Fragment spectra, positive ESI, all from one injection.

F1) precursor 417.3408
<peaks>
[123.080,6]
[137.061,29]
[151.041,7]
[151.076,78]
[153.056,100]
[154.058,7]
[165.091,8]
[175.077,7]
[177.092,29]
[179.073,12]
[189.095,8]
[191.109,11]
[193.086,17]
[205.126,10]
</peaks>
Candidate ion formulas, none certain: C27H45O3+ 0.49; C24H49O3S+ 0.27. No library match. Retention 10.4 min.

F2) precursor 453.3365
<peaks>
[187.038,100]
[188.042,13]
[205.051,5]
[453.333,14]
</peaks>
Ion formula probably C28H46NaO3+. Estimated probability 0.58. Retention 10.6 min.
Candidates for C28H46O3 [M+Na]+, with the chance of each: Cc1c(O)cc2c(c1C=O)OC(C)(CCCC(C)CCCC(C)CCCC(C)C)CC2 0.11 | Cc1cc(O)c(C=O)c2c1OC(C)(CCCC(C)CCCC(C)CCCC(C)C)CC2 0.10 | CC(=O)c1c(O)ccc2c1OC(C)(CCCC(C)CCCC(C)CCCC(C)C)CC2 0.06 | CC(=O)c1cc2c(cc1O)OC(C)(CCCC(C)CCCC(C)CCCC(C)C)CC2 0.04 | not listed 0.69

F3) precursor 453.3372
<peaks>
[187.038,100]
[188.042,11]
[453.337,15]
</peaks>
Ion formula probably C28H46NaO3+. Estimated probability 0.58. Retention 10.6 min.
Candidates for C28H46O3 [M+Na]+, with the chance of each: Cc1c(O)cc2c(c1C=O)OC(C)(CCCC(C)CCCC(C)CCCC(C)C)CC2 0.11 | Cc1cc(O)c(C=O)c2c1OC(C)(CCCC(C)CCCC(C)CCCC(C)C)CC2 0.10 | CC(=O)c1c(O)ccc2c1OC(C)(CCCC(C)CCCC(C)CCCC(C)C)CC2 0.06 | CC(=O)c1cc2c(cc1O)OC(C)(CCCC(C)CCCC(C)CCCC(C)C)CC2 0.04 | not listed 0.69

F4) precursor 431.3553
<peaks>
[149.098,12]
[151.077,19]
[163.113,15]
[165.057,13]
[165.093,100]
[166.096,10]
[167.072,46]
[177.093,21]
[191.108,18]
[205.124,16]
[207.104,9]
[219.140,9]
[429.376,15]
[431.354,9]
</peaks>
Ion formula probably C28H47O3+. A better scan would help confirm this. Estimated probability 0.70. Retention 10.7 min.
Annotated peaks: 149.098: C10H13O+ | 151.077: C9H11O2+ | 163.113: C11H15O+ | 165.057: C9H9O3+ | 165.093: C10H13O2+ | 167.072: C9H11O3+ | 177.093: C11H13O2+ | 191.108: C12H15O2+ | 205.124: C13H17O2+ | 207.104: C12H15O3+ | 219.140: C14H19O2+ | 431.354: C28H47O3+ precursor
Candidates for C28H46O3 [M+H]+, with the chance of each: CC1=C(C)C2=C(CCC(C)(CCCC(C)CCCC(C)CCCC(C)C)O2)C(=O)C1=O 0.07 | CC(=CCC1=C(O)C(C)=C(C)C(=O)C1=O)CCCC(C)CCCC(C)CCCC(C)C 0.04 | Cc1c(O)cc2c(c1C)OC(C)(CCCC(C)CCCC(C)CCCC(C)C)CC2=O 0.03 | not listed 0.86

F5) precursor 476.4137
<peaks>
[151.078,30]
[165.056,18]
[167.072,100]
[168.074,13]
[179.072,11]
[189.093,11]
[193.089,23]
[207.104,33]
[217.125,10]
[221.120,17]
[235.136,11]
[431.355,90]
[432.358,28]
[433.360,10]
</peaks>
Losses from the precursor: C2H7N to 431.355. Candidate ion formulas, none certain: C30H54NO3+ 0.75. Top candidate: [M+H]+ of C30H53NO3. Under C30H54NO3+: peaks explained: 431.355 C28H47O3+, 235.136 C14H19O3+, 221.120 C13H17O3+, 217.125 C14H17O2+, 207.104 C12H15O3+, 193.089 C11H13O3+, 189.093 C12H13O2+, 179.072 C10H11O3+, 167.072 C9H11O3+, 165.056 C9H9O3+, 151.078 C9H11O2+. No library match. Retention 10.7 min.

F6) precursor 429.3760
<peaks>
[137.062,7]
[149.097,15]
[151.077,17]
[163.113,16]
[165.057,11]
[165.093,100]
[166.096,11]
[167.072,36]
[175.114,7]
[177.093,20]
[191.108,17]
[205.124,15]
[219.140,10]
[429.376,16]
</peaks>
Ion formula probably C29H49O2+. Estimated probability 0.58. Retention 10.7 min.
Annotated peaks: 137.062: C8H9O2+ | 149.097: C10H13O+ | 151.077: C9H11O2+ | 163.113: C11H15O+ | 165.093: C10H13O2+ | 175.114: C12H15O+ | 177.093: C11H13O2+ | 191.108: C12H15O2+ | 205.124: C13H17O2+ | 219.140: C14H19O2+ | 429.376: C29H49O2+ precursor
Candidates, with the chance of each: Cc1c(C)c2c(c(C)c1O)C=CC(C)(CCCC(C)CCCC(C)CCCC(C)C)O2 as [M+H]+ 0.30 | Tocopherylquinone, CC1=C(C)C(=O)C(CCC(C)(O)CCCC(C)CCCC(C)CCCC(C)C)=C(C)C1=O as [M+H-H2O]+ 0.07 | not listed 0.63

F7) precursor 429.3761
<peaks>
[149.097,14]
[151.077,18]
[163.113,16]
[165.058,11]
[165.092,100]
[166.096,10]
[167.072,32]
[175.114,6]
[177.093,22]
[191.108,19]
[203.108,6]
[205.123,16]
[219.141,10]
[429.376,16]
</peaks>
Ion formula probably C29H49O2+. Estimated probability 0.58. Retention 10.7 min.
Annotated peaks: 149.097: C10H13O+ | 151.077: C9H11O2+ | 163.113: C11H15O+ | 165.092: C10H13O2+ | 175.114: C12H15O+ | 177.093: C11H13O2+ | 191.108: C12H15O2+ | 203.108: C13H15O2+ | 205.123: C13H17O2+ | 219.141: C14H19O2+ | 429.376: C29H49O2+ precursor
Candidates, with the chance of each: Cc1c(C)c2c(c(C)c1O)C=CC(C)(CCCC(C)CCCC(C)CCCC(C)C)O2 as [M+H]+ 0.30 | Tocopherylquinone, CC1=C(C)C(=O)C(CCC(C)(O)CCCC(C)CCCC(C)CCCC(C)C)=C(C)C1=O as [M+H-H2O]+ 0.07 | not listed 0.63

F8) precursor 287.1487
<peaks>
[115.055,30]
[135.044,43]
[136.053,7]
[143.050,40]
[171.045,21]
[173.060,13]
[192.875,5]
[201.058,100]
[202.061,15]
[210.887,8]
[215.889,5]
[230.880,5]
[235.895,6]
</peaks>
Ion formula probably C17H20NO3+. What was isolated is the M+1 isotope of that ion. Estimated probability 0.79. Retention 10.8 min.

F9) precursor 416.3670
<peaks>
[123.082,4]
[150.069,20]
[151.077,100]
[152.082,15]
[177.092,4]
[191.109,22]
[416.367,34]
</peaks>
Candidate ion formulas, none certain: C24H51NO2P+ 0.32. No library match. Retention 10.8 min.

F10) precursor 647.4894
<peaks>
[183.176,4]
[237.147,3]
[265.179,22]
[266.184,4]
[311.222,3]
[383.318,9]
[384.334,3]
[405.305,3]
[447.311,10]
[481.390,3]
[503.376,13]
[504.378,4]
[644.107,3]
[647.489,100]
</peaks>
Ion formula probably C37H68NaO7+. Retention 11.4 min.
Annotated peaks: 183.176: C12H23O+ | 405.305: C25H41O4+ | 447.311: C25H44NaO5+ | 503.376: C29H52NaO5+ | 647.489: C37H68NaO7+ precursor

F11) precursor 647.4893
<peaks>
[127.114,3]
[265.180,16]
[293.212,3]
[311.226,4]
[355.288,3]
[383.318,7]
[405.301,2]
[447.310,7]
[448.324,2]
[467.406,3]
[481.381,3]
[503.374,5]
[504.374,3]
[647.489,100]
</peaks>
Ion formula probably C37H68NaO7+. Retention 11.4 min.
Annotated peaks: 127.114: C8H15O+ | 311.226: C18H31O4+ | 355.288: C21H39O4+ | 447.310: C25H44NaO5+ | 467.406: C27H56NaO4+ | 503.374: C29H52NaO5+ | 647.489: C37H68NaO7+ precursor

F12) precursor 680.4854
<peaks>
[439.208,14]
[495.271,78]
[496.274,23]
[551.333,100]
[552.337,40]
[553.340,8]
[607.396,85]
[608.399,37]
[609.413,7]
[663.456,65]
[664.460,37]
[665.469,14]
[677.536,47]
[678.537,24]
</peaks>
Ion formula probably C42H67NO4P+. Estimated probability 0.86. Retention 11.8 min.
Annotated peaks: 439.208: C26H32O4P+ | 495.271: C30H40O4P+ | 551.333: C34H48O4P+ | 607.396: C38H56O4P+ loss of C4H11N | 609.413: C38H58O4P+ loss of C4H9N | 663.456: C42H64O4P+ loss of NH3 | 664.460: C41H63NO4P+ loss of CH4

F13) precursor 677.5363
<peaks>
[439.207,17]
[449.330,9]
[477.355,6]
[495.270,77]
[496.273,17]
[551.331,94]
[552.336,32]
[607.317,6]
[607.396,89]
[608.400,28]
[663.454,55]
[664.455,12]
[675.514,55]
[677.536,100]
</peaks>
Ion formula probably C39H74NaO7+. Some main peaks are unassigned, so the spectrum may be mixed. Retention 11.8 min.

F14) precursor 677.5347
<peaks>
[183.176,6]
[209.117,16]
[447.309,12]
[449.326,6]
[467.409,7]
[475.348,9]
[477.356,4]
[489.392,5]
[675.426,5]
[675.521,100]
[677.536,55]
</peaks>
Ion formula probably C39H74NaO7+. A better scan would help confirm this. Retention 11.9 min.

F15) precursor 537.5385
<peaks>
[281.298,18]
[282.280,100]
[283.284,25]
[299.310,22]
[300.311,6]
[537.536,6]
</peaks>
Tentatively N-[2-(hexadecanoylamino)ethyl]hexadecanamide, CCCCCCCCCCCCCCCC(=O)NCCNC(=O)CCCCCCCCCCCCCCC or a related isomer (C34H68N2O2, [M+H]+). Class: Fatty Acyls. Estimated probability 0.68. Retention 11.9 min.
Annotated peaks: 281.298: C18H37N2+ | 282.280: C18H36NO+ | 299.310: C18H39N2O+ | 537.536: C34H69N2O2+ precursor
Candidates for C34H68N2O2 [M+H]+, with the chance of each: N-[2-(hexadecanoylamino)ethyl]hexadecanamide, CCCCCCCCCCCCCCCC(=O)NCCNC(=O)CCCCCCCCCCCCCCC 0.68 | not listed 0.32

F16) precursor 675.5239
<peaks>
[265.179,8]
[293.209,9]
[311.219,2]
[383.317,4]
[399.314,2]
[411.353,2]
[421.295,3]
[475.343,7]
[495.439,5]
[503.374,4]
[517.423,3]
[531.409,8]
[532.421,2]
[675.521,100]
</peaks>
Ion formula probably C39H72NaO7+. Retention 11.9 min.
Annotated peaks: 293.209: C16H30NaO3+ | 311.219: C16H32NaO4+ | 411.353: C25H47O4+ | 475.343: C27H48NaO5+ | 503.374: C29H52NaO5+ | 531.409: C31H56NaO5+ | 675.521: C39H72NaO7+ precursor

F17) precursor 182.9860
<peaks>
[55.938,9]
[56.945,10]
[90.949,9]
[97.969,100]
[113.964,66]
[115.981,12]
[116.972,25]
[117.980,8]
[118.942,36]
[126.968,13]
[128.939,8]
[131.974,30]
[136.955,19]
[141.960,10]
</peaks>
Likely inorganic or metal-containing ion. Estimated probability 0.80. Retention 13.4 min.

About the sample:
Source given for the study: food metagenome
Instrument: maXis
Extract: ethanol-water (19:1)
Method: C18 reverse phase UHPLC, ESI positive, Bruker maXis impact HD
Material: Infant_formula_NFS
Setting: solid material, frozen
Title: GFOP - Food - Beverage - Data set 1
MassIVE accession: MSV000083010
